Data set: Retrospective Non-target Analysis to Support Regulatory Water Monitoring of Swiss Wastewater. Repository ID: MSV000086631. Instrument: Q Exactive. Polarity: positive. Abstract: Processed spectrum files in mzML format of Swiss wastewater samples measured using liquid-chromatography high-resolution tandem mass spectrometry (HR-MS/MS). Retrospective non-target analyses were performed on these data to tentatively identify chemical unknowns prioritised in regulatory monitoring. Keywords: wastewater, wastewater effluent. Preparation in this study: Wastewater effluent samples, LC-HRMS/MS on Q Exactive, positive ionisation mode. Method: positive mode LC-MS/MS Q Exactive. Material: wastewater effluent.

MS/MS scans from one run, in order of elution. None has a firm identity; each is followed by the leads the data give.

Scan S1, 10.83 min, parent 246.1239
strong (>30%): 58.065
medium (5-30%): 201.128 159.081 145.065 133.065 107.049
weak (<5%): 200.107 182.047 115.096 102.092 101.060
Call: Fragments with one fitting formula: 107.049 C7H7O+, 58.065 C3H8N+. Formula candidates: C13H16N3O2+ (83% of fragment height). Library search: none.

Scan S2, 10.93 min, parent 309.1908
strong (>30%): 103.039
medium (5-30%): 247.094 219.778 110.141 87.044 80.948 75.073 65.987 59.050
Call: Fragments with one fitting formula: 103.039 C4H7O3+, 87.044 C4H7O2+, 59.050 C3H7O+. Formula candidates: C14H29O7+ (49% of fragment height). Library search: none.

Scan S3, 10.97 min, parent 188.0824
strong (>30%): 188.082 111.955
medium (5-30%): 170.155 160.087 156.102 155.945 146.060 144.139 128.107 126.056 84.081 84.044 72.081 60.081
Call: Losses from the precursor: CO to 160.087. Fragments with one fitting formula: 160.087 C9H10N3+, 128.107 C7H14NO+, 84.081 C5H10N+, 84.044 C4H6NO+, 72.081 C4H10N+, 60.081 C3H10N+. No formula scored well. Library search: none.

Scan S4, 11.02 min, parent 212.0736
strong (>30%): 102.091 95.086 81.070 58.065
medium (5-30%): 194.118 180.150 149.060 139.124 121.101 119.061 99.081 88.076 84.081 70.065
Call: Fragments with one fitting formula: 121.101 C9H13+, 99.081 C6H11O+, 95.086 C7H11+, 88.076 C4H10NO+, 84.081 C5H10N+, 81.070 C6H9+, 70.065 C4H8N+, 58.065 C3H8N+. Often a marker: 84.081 (lysine or pipecolate immonium), 70.065 (proline immonium); isomers are possible. No formula scored well. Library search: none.

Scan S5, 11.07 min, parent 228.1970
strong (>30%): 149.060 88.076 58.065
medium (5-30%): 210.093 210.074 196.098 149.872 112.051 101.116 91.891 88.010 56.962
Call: Ion formula probably C13H26NO2+. This scan alone may not settle the call.

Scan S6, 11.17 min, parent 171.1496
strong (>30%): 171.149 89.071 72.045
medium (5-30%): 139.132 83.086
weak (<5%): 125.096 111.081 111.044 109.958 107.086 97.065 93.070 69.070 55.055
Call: Tentatively 3-Cyclohexyl-1,1-dimethylurea, CN(C)C(=O)NC1CCCCC1 (C9H18N2O, [M+H]+). Estimated probability 0.64.
Chance of each structure for C9H18N2O [M+H]+: 3-Cyclohexyl-1,1-dimethylurea, CN(C)C(=O)NC1CCCCC1, p=0.64; none of these, p=0.36
Annotated peaks: m/z 171.149 precursor; m/z 111.081 C7H11O+ loss of C2H8N2; m/z 89.071 C3H9N2O+ loss of C6H10; m/z 83.086 C6H11+ loss of C3H8N2O; m/z 72.045 C3H6NO+ loss of C6H13N; m/z 69.070 C5H9+ loss of C4H10N2O; m/z 55.055 C4H7+ loss of C5H12N2O

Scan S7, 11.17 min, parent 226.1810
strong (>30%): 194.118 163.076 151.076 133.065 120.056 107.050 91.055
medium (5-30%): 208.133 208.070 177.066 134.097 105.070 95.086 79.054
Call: Ion formula probably C13H24NO2+. The call may need more than this one scan.

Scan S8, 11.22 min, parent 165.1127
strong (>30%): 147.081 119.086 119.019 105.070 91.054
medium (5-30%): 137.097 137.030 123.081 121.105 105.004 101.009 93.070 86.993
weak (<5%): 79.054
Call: Ion formula probably C7H17O4+. The call may need more than this one scan. Some main peaks are unassigned, so the spectrum may be mixed.

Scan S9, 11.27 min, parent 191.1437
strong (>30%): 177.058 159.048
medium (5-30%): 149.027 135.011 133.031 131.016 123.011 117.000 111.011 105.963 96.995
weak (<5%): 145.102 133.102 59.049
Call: Ion formula probably C13H19O+. Some main peaks are unassigned, so the spectrum may be mixed.

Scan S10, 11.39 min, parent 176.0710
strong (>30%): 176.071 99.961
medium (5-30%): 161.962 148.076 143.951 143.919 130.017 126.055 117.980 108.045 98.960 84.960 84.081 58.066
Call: Ion formula probably C10H10NO2+. The call may need more than this one scan.

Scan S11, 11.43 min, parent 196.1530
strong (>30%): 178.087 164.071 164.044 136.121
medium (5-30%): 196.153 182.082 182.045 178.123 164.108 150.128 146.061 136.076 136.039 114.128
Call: No formula scored well. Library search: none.

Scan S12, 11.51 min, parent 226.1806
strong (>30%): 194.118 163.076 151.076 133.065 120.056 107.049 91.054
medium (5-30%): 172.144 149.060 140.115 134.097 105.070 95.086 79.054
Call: Ion formula probably C13H24NO2+. The call may need more than this one scan.

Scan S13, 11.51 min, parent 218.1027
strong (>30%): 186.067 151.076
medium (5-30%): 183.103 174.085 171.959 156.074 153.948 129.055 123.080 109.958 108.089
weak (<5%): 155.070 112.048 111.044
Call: Fragments with one fitting formula: 129.055 C6H9O3+. No formula scored well. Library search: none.

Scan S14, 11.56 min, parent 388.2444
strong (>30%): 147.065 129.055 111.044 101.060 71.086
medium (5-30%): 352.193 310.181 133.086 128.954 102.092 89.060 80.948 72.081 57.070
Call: Fragments with one fitting formula: 147.065 C6H11O4+, 133.086 C6H13O3+, 129.055 C6H9O3+, 111.044 C6H7O2+, 101.060 C5H9O2+, 89.060 C4H9O2+, 72.081 C4H10N+, 71.086 C5H11+, 57.070 C4H9+. Often a marker: 89.060 (polyethylene glycol unit); isomers are possible. No formula scored well. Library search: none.

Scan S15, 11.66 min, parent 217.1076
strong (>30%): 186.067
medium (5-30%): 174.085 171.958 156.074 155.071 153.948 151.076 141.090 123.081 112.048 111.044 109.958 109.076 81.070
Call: Fragments with one fitting formula: 155.071 C8H11O3+, 151.076 C9H11O2+, 123.081 C8H11O+, 111.044 C6H7O2+, 109.076 C6H9N2+, 81.070 C6H9+. No formula scored well. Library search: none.

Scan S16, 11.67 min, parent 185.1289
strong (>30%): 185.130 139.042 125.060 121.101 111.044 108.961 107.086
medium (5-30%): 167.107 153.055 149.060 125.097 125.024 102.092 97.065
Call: Ion formula probably C9H17N2O2+. This scan alone may not settle the call.

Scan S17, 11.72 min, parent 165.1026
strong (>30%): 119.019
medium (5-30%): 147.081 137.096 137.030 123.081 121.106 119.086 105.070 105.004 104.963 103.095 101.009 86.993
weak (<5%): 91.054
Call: Composition C9H13N2O+; not identified further. This scan alone may not settle the call.

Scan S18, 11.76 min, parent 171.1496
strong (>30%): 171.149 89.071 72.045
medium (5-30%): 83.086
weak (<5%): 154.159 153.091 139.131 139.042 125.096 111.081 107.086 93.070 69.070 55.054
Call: Tentatively 3-Cyclohexyl-1,1-dimethylurea, CN(C)C(=O)NC1CCCCC1 (C9H18N2O, [M+H]+). Estimated probability 0.63.
Chance of each structure for C9H18N2O [M+H]+: 3-Cyclohexyl-1,1-dimethylurea, CN(C)C(=O)NC1CCCCC1, p=0.63; none of these, p=0.37
Annotated peaks: m/z 171.149 precursor; m/z 125.096 C8H13O+ loss of CH6N2; m/z 111.081 C7H11O+ loss of C2H8N2; m/z 107.086 C8H11+ loss of CH8N2O; m/z 93.070 C7H9+ loss of C2H10N2O; m/z 89.071 C3H9N2O+ loss of C6H10; m/z 83.086 C6H11+ loss of C3H8N2O; m/z 72.045 C3H6NO+ loss of C6H13N; m/z 69.070 C5H9+ loss of C4H10N2O

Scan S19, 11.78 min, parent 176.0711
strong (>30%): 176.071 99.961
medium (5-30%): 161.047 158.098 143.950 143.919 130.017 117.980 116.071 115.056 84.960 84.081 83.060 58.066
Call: Ion formula probably C10H10NO2+. The call may need more than this one scan.

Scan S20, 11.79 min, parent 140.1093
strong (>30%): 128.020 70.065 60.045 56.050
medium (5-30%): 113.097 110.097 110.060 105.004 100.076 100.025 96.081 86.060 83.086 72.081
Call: Fragments with one fitting formula: 113.097 C7H13O+, 96.081 C6H10N+, 83.086 C6H11+, 56.050 C3H6N+. No formula scored well. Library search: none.

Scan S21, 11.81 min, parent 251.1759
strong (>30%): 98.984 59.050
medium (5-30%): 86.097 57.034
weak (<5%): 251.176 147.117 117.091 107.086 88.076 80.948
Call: Ion formula probably C14H23N2O2+. Estimated probability 0.62.
Annotated peaks: m/z 251.176 precursor; m/z 117.091 C6H13O2+ loss of C8H10N2; m/z 86.097 C5H12N+ loss of C9H11NO2; m/z 59.050 C3H7O+ loss of C11H16N2O; m/z 57.034 C3H5O+ loss of C11H18N2O

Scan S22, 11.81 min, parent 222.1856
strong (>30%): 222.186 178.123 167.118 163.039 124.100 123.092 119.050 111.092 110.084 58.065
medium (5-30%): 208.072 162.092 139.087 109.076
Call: C14H24NO+; most likely C14H23NO as [M+H]+. No structure assigned.

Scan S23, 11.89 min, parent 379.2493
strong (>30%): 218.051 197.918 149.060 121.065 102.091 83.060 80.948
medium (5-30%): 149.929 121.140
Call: Composition C22H35O5+; not identified further. This scan alone may not settle the call.

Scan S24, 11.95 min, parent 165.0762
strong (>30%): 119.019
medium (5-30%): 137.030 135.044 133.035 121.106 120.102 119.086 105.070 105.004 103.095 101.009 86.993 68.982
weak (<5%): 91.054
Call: No formula scored well. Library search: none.

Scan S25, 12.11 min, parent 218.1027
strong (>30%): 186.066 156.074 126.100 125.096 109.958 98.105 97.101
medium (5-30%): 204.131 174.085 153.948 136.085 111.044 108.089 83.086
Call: Fragments with one fitting formula: 83.086 C6H11+. No formula scored well. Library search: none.

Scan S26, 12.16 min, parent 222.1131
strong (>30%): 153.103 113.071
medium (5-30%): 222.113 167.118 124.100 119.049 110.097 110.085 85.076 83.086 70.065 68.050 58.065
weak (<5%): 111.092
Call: Ion formula probably C12H16NO3+. The call may need more than this one scan. Some main peaks are unassigned, so the spectrum may be mixed.

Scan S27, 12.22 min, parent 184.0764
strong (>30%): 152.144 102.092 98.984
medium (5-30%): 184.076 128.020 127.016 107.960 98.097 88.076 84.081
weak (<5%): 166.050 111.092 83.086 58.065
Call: Fragments with one fitting formula: 88.076 C4H10NO+. No formula scored well. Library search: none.

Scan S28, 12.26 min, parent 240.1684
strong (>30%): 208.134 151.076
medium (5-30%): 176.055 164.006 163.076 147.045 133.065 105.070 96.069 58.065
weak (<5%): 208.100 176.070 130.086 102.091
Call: Fragments with one fitting formula: 58.065 C3H8N+. No formula scored well. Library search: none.

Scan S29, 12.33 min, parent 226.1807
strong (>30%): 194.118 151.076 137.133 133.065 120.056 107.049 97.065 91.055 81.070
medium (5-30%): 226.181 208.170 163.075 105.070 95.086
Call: Composition C13H24NO2+; not identified further. This scan alone may not settle the call. Estimated probability 0.97.
Annotated peaks: m/z 226.181 precursor; m/z 208.170 C13H22NO+ loss of H2O; m/z 137.133 C10H17+ loss of C3H7NO2; m/z 107.049 C7H7O+ loss of C6H17NO; m/z 105.070 C8H9+ loss of C5H15NO2; m/z 97.065 C6H9O+ loss of C7H15NO; m/z 95.086 C7H11+ loss of C6H13NO2; m/z 91.055 C7H7+ loss of C6H17NO2; m/z 81.070 C6H9+ loss of C7H15NO2
